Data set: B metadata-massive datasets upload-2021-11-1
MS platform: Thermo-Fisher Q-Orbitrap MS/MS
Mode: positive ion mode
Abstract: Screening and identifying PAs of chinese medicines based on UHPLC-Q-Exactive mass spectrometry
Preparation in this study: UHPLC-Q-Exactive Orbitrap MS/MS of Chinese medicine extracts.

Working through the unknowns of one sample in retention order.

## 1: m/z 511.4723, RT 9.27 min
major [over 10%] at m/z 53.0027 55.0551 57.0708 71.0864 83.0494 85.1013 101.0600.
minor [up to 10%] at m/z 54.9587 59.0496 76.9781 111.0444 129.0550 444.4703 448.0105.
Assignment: Best ion formula, uncertain: C32H63O4+. Likely class: Fatty Acyls.

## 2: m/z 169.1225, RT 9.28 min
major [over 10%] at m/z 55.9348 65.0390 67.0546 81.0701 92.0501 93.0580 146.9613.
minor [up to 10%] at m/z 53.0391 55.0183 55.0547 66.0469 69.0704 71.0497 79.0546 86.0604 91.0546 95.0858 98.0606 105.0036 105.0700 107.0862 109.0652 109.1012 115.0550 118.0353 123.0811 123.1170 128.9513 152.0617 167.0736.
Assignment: Likely formula C10H16O2 ([M+H]+, ion C10H17O2+). Some main peaks are unassigned, so the spectrum may be mixed.

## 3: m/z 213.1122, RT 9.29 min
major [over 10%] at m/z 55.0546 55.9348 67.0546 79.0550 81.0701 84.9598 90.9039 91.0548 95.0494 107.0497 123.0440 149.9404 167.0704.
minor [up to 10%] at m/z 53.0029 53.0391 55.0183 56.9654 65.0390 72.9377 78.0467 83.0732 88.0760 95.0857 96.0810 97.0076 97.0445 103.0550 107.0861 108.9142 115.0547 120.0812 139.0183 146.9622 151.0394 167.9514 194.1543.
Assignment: Losses from the precursor: C2H6O to 167.0704, C5H8O4 to 81.0701, C6H10O4 to 67.0546. Best ion formula, uncertain: C11H17O4+.

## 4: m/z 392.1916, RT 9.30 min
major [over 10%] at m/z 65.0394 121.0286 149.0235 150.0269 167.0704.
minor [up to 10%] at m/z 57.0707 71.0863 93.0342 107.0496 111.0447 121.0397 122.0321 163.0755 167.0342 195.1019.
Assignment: By mass alone: 121.0397 C6H5N2O+, 107.0496 C7H7O+. Formula: undetermined. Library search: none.

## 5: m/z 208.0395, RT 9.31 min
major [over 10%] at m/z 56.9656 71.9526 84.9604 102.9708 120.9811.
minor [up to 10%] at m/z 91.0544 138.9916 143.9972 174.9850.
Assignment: Reads as inorganic or metal-containing ion.

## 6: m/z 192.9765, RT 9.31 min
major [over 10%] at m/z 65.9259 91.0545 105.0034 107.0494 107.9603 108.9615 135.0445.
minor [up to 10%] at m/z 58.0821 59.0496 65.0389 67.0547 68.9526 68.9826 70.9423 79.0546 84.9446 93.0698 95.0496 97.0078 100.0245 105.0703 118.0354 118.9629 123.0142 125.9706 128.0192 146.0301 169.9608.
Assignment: Formula: undetermined. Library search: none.

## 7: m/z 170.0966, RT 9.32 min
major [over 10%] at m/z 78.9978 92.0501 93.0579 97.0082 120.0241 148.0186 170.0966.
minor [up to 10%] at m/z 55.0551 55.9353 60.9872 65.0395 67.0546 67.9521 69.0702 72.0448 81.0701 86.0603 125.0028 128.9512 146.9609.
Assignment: Losses from the precursor: C6H6 to 92.0501. Ion formula C12H12N+; adduct and structure open.

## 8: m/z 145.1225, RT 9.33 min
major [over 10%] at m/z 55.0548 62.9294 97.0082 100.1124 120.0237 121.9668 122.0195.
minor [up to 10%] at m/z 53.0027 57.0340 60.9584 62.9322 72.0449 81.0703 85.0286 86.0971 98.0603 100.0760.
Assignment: Likely formula C8H16O2 ([M+H]+, ion C8H17O2+). Some main peaks are unassigned, so the spectrum may be mixed.

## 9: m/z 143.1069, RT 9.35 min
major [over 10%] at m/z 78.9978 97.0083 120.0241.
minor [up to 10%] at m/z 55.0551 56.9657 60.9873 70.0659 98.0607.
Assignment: Best ion formula, uncertain: C8H15O2+. The call may need more than this one scan. Some main peaks are unassigned, so the spectrum may be mixed.

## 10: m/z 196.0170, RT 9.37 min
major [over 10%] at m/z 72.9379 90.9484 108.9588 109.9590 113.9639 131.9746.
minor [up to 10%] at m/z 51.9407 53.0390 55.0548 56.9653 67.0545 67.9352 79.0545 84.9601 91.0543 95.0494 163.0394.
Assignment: Reads as inorganic or metal-containing ion.

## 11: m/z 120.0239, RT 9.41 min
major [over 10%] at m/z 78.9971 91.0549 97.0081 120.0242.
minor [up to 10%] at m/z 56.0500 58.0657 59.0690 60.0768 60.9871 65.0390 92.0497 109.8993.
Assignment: Formula: undetermined. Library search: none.

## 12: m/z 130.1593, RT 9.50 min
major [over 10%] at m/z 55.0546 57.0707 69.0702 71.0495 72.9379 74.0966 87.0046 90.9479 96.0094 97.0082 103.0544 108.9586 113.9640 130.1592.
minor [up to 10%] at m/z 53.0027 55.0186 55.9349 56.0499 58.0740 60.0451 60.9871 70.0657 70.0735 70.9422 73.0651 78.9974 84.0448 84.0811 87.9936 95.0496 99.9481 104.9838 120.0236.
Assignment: Losses from the precursor: C4H8 to 74.0966. Best ion formula, uncertain: C8H20N+. The call may need more than this one scan. Some main peaks are unassigned, so the spectrum may be mixed.

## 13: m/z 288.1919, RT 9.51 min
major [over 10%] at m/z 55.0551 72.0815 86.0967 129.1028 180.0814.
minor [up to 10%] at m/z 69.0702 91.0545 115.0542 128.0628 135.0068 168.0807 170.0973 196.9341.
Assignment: Likely formula C13H25N3O4 ([M+H]+, ion C13H26N3O4+).
Ranked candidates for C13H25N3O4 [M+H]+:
Val-Gly-Ile, CCC(C)C(NC(=O)CNC(=O)C(N)C(C)C)C(=O)O, p=0.34
Gly-Val-Ile, CCC(C)C(NC(=O)C(NC(=O)CN)C(C)C)C(=O)O, p=0.09
Val-Ala-Val, CC(NC(=O)C(N)C(C)C)C(=O)NC(C(=O)O)C(C)C, p=0.06
none of these, p=0.51

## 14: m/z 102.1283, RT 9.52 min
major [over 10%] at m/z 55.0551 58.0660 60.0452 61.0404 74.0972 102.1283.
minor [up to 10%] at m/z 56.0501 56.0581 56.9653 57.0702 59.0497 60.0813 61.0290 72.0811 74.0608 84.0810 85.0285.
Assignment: Losses from the precursor: C2H4 to 74.0972. By mass alone: 72.0811 C4H10N+, 60.0813 C3H10N+. Formula: undetermined. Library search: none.

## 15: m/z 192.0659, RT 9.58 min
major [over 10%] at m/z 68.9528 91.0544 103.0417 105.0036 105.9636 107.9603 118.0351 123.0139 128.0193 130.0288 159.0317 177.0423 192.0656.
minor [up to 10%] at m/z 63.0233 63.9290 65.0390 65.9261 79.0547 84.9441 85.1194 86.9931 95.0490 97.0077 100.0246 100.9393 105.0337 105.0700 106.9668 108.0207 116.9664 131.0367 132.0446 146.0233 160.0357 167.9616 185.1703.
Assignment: By mass alone: 105.0700 C8H9+, 91.0544 C7H7+, 79.0547 C6H7+. Often a marker: 91.0544 (benzyl or tropylium); isomers are possible. Formula: undetermined. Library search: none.

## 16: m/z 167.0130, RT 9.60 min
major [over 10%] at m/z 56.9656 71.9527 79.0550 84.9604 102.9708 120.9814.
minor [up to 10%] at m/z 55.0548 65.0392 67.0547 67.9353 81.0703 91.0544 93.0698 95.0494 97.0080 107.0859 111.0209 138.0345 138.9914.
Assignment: Likely calcium adduct ion: CaC5H7N2O2+.
